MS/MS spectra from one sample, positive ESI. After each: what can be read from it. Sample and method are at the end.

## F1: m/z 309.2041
{"ms2": {"291.219": 100, "81.071": [39, "C6H9+"], "109.065": [23, "C7H9O+"], "273.208": 18, "219.115": 17, "121.102": 15, "107.086": [15, "C8H11+"], "93.070": [15, "C7H9+"], "273.187": [15, "C18H25O2+ (loss of 2 H2O)"], "79.055": [14, "C6H7+"], "99.081": [14, "C6H11O+"], "119.086": [12, "C9H11+"], "95.086": [12, "C7H11+"], "105.070": [11, "C8H9+"], "131.086": [11, "C10H11+"], "123.081": [10, "C8H11O+"], "145.101": [10, "C11H13+"], "95.050": [9, "C6H7O+"]}}
ID: Composition C18H29O4+; not identified further. Estimated probability 1.00. Observed at 5.2 min.

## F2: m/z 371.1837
{"ms2": {"353.173": [100, "C20H26NaO4+ (loss of H2O)"], "371.184": [52, "C20H28NaO5+ precursor"], "353.242": 17, "95.086": [4, "C7H11+"], "335.236": 4, "81.071": 4, "145.101": 3, "159.117": 3, "121.101": 2, "93.070": 2, "107.086": 2, "105.070": 2, "157.101": 2}}
ID: Ion formula probably C20H28NaO5+. Estimated probability 0.53. Observed at 5.7 min.

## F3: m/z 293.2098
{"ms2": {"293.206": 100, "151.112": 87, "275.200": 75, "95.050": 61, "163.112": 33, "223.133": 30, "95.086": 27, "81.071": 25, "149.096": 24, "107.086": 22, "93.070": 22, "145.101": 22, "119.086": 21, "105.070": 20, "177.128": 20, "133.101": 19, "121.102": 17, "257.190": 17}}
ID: Mass differences fit H2O to 275.200, 2 H2O to 257.190. By mass alone: 145.101 C11H13+, 133.101 C10H13+, 119.086 C9H11+, 107.086 C8H11+, 105.070 C8H9+, 95.086 C7H11+, 95.050 C6H7O+, 93.070 C7H9+, 81.071 C6H9+. Observed at 5.6 min.

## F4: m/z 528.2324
{"ms2": {"528.230": [100, "C25H35N3NaO8+ precursor"], "381.164": [26, "C16H26N2NaO7+"], "335.158": [12, "C15H24N2NaO5+"], "440.216": [11, "C22H31N3NaO5+ (loss of C3H4O3)"], "275.137": [11, "C13H20N2NaO3+"], "296.169": 7, "422.205": [7, "C22H29N3NaO4+"], "188.069": [7, "C9H11NNaO2+"], "268.080": [6, "C10H15NNaO6+"], "293.147": [6, "C13H22N2NaO4+"], "301.152": [5, "C15H22N2NaO3+"], "250.163": 5, "484.204": 5, "249.160": [4, "C14H21N2O2+"], "295.165": [4, "C15H23N2O4+"], "162.053": [4, "C7H9NNaO2+"], "247.143": [4, "C12H20N2NaO2+"], "120.081": [4, "C8H10N+"]}}
ID: Likely formula C25H35N3O8 ([M+Na]+, ion C25H35N3NaO8+). Estimated probability 0.88. Observed at 5.6 min.

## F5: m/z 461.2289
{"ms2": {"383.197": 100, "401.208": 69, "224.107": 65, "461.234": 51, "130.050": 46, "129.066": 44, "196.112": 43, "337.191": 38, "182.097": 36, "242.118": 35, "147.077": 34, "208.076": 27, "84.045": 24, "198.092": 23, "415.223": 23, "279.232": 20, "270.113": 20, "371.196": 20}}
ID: Ranked ion formulas (unconfirmed): C24H33N2O7+, score 0.86. The first would be C24H32N2O7 as [M+H]+. Assuming C24H33N2O7+: main product ions: 415.223 C23H31N2O5+, 401.208 C22H29N2O5+, 383.197 C22H27N2O4+, 371.196 C21H27N2O4+, 337.191 C21H25N2O2+, 270.113 C16H16NO3+, 242.118 C15H16NO2+, 224.107 C15H14NO+, 208.076 C14H10NO+, 198.092 C13H12NO+, 196.112 C14H14N+, 182.097 C13H12N+, 147.077 C5H11N2O3+, 130.050 C5H8NO3+, 129.066 C5H9N2O2+, 84.045 C4H6NO+. Mass differences fit CH2O2 to 415.223, C2H4O2 to 401.208. Observed at 5.6 min.

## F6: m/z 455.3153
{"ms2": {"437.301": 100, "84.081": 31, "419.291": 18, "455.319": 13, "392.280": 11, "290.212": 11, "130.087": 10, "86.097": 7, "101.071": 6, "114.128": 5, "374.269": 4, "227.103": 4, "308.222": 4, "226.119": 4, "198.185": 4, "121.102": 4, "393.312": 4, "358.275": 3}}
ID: By mass alone: 130.087 C6H12NO2+, 101.071 C4H9N2O+, 86.097 C5H12N+, 84.081 C5H10N+. Observed at 5.5 min.

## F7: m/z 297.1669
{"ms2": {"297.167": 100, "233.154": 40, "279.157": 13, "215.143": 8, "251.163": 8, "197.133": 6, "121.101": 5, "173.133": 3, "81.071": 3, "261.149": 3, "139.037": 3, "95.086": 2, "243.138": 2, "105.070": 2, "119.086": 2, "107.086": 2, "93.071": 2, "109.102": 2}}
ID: Mass differences fit H2O to 279.157, CH2O2 to 251.163. By mass alone: 173.133 C13H17+, 119.086 C9H11+, 105.070 C8H9+, 95.086 C7H11+, 81.071 C6H9+. Observed at 5.5 min.

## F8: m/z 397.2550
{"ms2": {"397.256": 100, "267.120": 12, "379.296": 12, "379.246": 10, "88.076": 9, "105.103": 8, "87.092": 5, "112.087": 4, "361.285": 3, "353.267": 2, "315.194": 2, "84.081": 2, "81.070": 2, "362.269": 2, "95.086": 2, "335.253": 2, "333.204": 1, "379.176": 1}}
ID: Mass differences fit H2O to 379.246, CO2 to 353.267. By mass alone: 105.103 C4H13N2O+, 95.086 C7H11+, 88.076 C4H10NO+, 87.092 C4H11N2+, 84.081 C5H10N+, 81.070 C6H9+. Observed at 5.8 min.

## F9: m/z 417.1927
{"ms2": {"319.225": [100, "C18H32NaO3+ (loss of H2O4S)"], "317.209": 43, "130.050": 35, "301.214": 30, "345.188": [21, "C15H30NaO7+ (loss of C3H4S)"], "129.066": 18, "335.219": [17, "C18H32NaO4+ (loss of H2O3S)"], "147.077": 15, "195.100": [14, "C9H16NaO3+"], "84.045": 13, "353.230": [9, "C18H34NaO5+ (loss of O2S)"], "273.167": [8, "C12H26NaO5+"], "399.282": 7, "81.071": [7, "C6H9+"], "102.055": 6, "95.086": [6, "C7H11+"], "400.231": 5, "83.061": 5}}
ID: Likely formula C18H34O7S ([M+Na]+, ion C18H34NaO7S+). Estimated probability 0.75. Observed at 5.6 min.
Possible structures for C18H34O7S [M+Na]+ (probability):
8-(3-octyloxiran-2-yl)-8-sulfooctaneperoxoic acid, CCCCCCCCC1OC1C(CCCCCCC(=O)OO)S(=O)(=O)O (5%)
8-[3-(1-sulfooctyl)oxiran-2-yl]octaneperoxoic acid, CCCCCCCC(C1OC1CCCCCCCC(=O)OO)S(=O)(=O)O (4%)
10-hydroxy-11-(3-pentyloxiran-2-yl)-9-sulfoundecanoic acid, CCCCCC1OC1CC(O)C(CCCCCCCC(=O)O)S(=O)(=O)O (3%)
CCCCCC(O)C=CC(O)C(CCCCCCCC(=O)O)S(=O)(=O)O (in silico) (3%)
something else (85%)

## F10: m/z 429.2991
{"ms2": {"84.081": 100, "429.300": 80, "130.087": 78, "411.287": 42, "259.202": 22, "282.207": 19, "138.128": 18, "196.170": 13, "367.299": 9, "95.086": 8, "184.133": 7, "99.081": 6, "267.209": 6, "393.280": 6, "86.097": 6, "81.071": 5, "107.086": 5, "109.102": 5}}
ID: By mass alone: 138.128 C9H16N+, 130.087 C6H12NO2+, 109.102 C8H13+, 107.086 C8H11+, 99.081 C6H11O+, 95.086 C7H11+, 86.097 C5H12N+, 84.081 C5H10N+, 81.071 C6H9+. Observed at 5.7 min.

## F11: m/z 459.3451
{"ms2": {"295.227": [100, "C18H31O3+"], "327.228": [48, "C17H31N2O4+"], "84.080": [24, "C5H10N+"], "459.346": [20, "C24H47N2O6+ precursor"], "151.112": [19, "C10H15O+"], "130.087": [18, "C6H12NO2+"], "277.216": 14, "147.113": [10, "C6H15N2O2+"], "266.211": [10, "C16H28NO2+"], "255.207": [8, "C14H27N2O2+"], "418.315": 8, "173.129": [7, "C8H17N2O2+"], "275.058": 7, "379.332": [7, "C23H43N2O2+ (loss of CH4O4)"], "198.149": [6, "C11H20NO2+"], "282.206": [6, "C16H28NO3+"], "99.079": 6, "179.143": [6, "C12H19O+"]}}
ID: Ion formula probably C24H47N2O6+. This scan alone may not settle the call. Estimated probability 0.54. Observed at 5.3 min.

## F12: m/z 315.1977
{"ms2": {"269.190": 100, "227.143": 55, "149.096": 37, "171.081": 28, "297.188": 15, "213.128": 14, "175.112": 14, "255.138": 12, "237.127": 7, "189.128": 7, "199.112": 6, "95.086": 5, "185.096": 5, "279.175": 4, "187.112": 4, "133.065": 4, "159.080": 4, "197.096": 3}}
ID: Probably not a sample metabolite as such: calcium adduct ion, CaC16H34NCl+. Estimated probability 0.51. Observed at 5.4 min.

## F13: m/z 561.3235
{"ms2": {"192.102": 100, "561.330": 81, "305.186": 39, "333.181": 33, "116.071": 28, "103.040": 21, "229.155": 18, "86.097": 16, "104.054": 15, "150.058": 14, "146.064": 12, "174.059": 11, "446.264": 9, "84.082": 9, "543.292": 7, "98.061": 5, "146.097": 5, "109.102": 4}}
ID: By mass alone: 116.071 C5H10NO2+, 103.040 C4H7O3+, 98.061 C5H8NO+, 86.097 C5H12N+, 84.082 C5H10N+. Observed at 5.5 min.

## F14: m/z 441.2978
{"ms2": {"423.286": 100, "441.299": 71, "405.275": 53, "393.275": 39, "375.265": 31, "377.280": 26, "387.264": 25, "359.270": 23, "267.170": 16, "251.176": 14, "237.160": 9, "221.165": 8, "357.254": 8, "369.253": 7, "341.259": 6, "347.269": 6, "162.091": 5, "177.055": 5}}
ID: Ranked ion formulas (unconfirmed): C23H41N2O6+, score 0.43. Observed at 5.6 min.

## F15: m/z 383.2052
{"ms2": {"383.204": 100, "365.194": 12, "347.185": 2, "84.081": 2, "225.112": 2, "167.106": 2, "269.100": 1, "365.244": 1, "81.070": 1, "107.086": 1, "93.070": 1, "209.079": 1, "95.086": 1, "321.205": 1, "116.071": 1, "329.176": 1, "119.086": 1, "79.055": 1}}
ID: Mass differences fit 2 H2O to 347.185. By mass alone: 119.086 C9H11+, 116.071 C5H10NO2+, 107.086 C8H11+, 95.086 C7H11+, 93.070 C7H9+, 84.081 C5H10N+, 81.070 C6H9+, 79.055 C6H7+. Observed at 5.3 min.

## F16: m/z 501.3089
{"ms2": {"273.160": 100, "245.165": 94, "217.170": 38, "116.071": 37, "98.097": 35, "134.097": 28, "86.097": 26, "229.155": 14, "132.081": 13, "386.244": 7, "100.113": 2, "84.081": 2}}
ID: By mass alone: 134.097 C9H12N+, 132.081 C9H10N+, 116.071 C5H10NO2+, 98.097 C6H12N+, 86.097 C5H12N+. Observed at 5.7 min.

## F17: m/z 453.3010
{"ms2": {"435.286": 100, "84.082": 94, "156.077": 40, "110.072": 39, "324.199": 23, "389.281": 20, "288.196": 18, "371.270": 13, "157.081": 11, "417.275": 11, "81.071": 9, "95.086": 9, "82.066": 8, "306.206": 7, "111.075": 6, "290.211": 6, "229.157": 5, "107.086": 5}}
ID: By mass alone: 156.077 C6H10N3O2+, 107.086 C8H11+, 95.086 C7H11+, 84.082 C5H10N+, 82.066 C5H8N+, 81.071 C6H9+. Observed at 5.6 min.

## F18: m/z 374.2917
{"ms2": {"88.076": [100, "C4H10NO+"], "188.165": [41, "C10H22NO2+"], "374.291": [22, "C20H40NO5+ precursor"], "321.170": 7, "338.233": 4, "260.186": [4, "C13H26NO4+"], "211.133": 4, "173.118": [4, "C9H17O3+"], "109.102": [4, "C8H13+"], "81.071": 4, "356.278": 3, "95.086": 3, "107.086": 3, "170.154": 3, "144.138": 2, "303.160": 2, "121.102": 2, "93.071": 2}}
ID: Ion formula probably C20H40NO5+. Estimated probability 0.76. Observed at 5.8 min.

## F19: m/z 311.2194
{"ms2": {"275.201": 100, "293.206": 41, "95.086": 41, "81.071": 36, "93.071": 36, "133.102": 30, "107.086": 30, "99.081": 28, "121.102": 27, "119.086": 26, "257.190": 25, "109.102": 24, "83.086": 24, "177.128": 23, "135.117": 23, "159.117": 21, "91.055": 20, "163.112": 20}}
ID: By mass alone: 109.102 C8H13+, 107.086 C8H11+, 99.081 C6H11O+, 95.086 C7H11+, 93.071 C7H9+, 91.055 C7H7+, 83.086 C6H11+, 81.071 C6H9+. Observed at 5.6 min.

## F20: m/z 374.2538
{"ms2": {"356.240": 100, "168.139": [90, "C10H18NO+"], "338.232": [53, "C19H32NO4+ (loss of 2 H2O)"], "186.149": [37, "C10H20NO2+"], "321.170": 26, "170.117": [22, "C9H16NO2+"], "133.101": [20, "C10H13+"], "107.086": [18, "C8H11+"], "81.070": [15, "C6H9+"], "303.159": 15, "95.086": [14, "C7H11+"], "238.181": [14, "C14H24NO2+"], "109.102": [14, "C8H13+"], "151.112": [13, "C10H15O+"], "320.223": [13, "C19H30NO3+ (loss of 3 H2O)"], "125.096": [13, "C8H13O+"], "88.076": [12, "C4H10NO+"], "221.117": 11}}
ID: Ion formula probably C19H36NO6+. Estimated probability 0.69. Observed at 5.6 min.

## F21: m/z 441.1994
{"ms2": {"177.055": [100, "C10H9O3+ feruloyl acylium"], "265.155": [32, "C14H21N2O3+"], "145.029": [23, "C9H5O2+"], "130.050": [11, "C5H8NO3+"], "129.066": [10, "C5H9N2O2+"], "147.077": [7, "C5H11N2O3+"], "84.045": [7, "C4H6NO+"], "277.216": 5, "248.128": [5, "C14H18NO3+"], "83.061": 3, "102.055": 3, "117.034": 3, "291.134": 2}}
ID: [M+H]+ of C24H28N2O6, probably Diferuloyl putrescine, COc1cc(C=CC(=O)NCCCCNC(=O)C=Cc2ccc(O)c(OC)c2)ccc1O. Class: Cinnamic acids and derivatives. Estimated probability 0.82. Observed at 5.4 min.
Possible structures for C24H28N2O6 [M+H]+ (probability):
Diferuloyl putrescine, COc1cc(C=CC(=O)NCCCCNC(=O)C=Cc2ccc(O)c(OC)c2)ccc1O (82%)
something else (18%)

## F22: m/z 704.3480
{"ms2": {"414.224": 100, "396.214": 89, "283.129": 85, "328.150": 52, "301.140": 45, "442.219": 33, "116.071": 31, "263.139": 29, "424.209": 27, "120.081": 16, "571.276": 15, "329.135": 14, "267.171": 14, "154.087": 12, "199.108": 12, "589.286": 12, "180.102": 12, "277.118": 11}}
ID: By mass alone: 154.087 C8H12NO2+, 120.081 C8H10N+, 116.071 C5H10NO2+. Observed at 5.5 min.

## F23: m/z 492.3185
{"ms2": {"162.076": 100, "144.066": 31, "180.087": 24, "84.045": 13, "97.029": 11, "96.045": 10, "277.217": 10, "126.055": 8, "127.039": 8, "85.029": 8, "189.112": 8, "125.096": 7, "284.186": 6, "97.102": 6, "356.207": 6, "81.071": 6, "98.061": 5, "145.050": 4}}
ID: Ranked ion formulas (unconfirmed): C24H46NO9+, score 0.23. By mass alone: 144.066 C6H10NO3+, 127.039 C6H7O3+, 126.055 C6H8NO2+, 125.096 C8H13O+, 97.102 C7H13+, 97.029 C5H5O2+, 96.045 C5H6NO+, 85.029 C4H5O2+, 84.045 C4H6NO+, 81.071 C6H9+. Observed at 5.5 min.

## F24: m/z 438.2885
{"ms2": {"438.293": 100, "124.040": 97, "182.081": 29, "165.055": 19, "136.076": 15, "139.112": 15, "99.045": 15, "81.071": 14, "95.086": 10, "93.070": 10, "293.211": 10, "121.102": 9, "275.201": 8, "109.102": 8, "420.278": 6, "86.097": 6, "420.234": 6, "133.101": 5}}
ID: Ranked ion formulas (unconfirmed): C21H44NO6S+, score 0.49; C23H41N3O3P+, score 0.09. By mass alone: 139.112 C9H15O+, 136.076 C8H10NO+, 133.101 C10H13+, 124.040 C6H6NO2+, 109.102 C8H13+, 99.045 C5H7O2+, 95.086 C7H11+, 93.070 C7H9+, 86.097 C5H12N+, 81.071 C6H9+. Observed at 5.3 min.

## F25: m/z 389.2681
{"ms2": {"353.248": [100, "C24H33O2+ (loss of 2 H2O)"], "371.256": 56, "335.237": [25, "C24H31O+ (loss of 3 H2O)"], "95.086": [16, "C7H11+"], "157.101": [13, "C12H13+"], "159.117": [13, "C12H15+"], "145.101": [13, "C11H13+"], "81.071": [12, "C6H9+"], "197.133": [12, "C15H17+"], "317.227": [11, "C24H29+ (loss of H8O4)"], "211.148": [11, "C16H19+"], "108.081": 11, "96.081": 10, "147.117": [9, "C11H15+"], "225.164": [9, "C17H21+"], "93.070": [9, "C7H9+"], "121.101": 8, "107.086": [8, "C8H11+"]}}
ID: [M+H-2H2O]+ of C24H40O6; probably CC(CCC(=O)O)C1CCC2C3C(O)C(O)C4CC(O)CCC4(C)C3CC(O)C12C or a near isomer. Class: Steroids and steroid derivatives. Estimated probability 0.84. Observed at 5.7 min.
Possible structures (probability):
3beta,7alpha,12alpha-Trihydroxychol-5-en-24-oic Acid, CC(CCC(=O)O)C1CCC2C3C(O)C=C4CC(O)CCC4(C)C3CC(O)C12C as [M+H-H2O]+ (11%)
CC(CCC(=O)O)C1CCC2C3C(O)C(O)C4CC(O)CCC4(C)C3CC(O)C12C as [M+H-2H2O]+ (5%)
CC(CCC(=O)O)C1CCC2C3C(=O)C(O)C4CC(O)CCC4(C)C3CCC12C as [M+H-H2O]+ (4%)
something else (80%)

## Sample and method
Source: Mus musculus
Mass spectrometer: Q Exactive
Study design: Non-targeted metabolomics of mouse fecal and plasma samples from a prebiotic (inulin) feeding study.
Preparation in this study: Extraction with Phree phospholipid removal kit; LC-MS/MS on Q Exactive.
Treatment: inulin prebiotic
Material: feces
Extract: Phree phospholipid removal kit
Title: Plasma and Fecal Samples
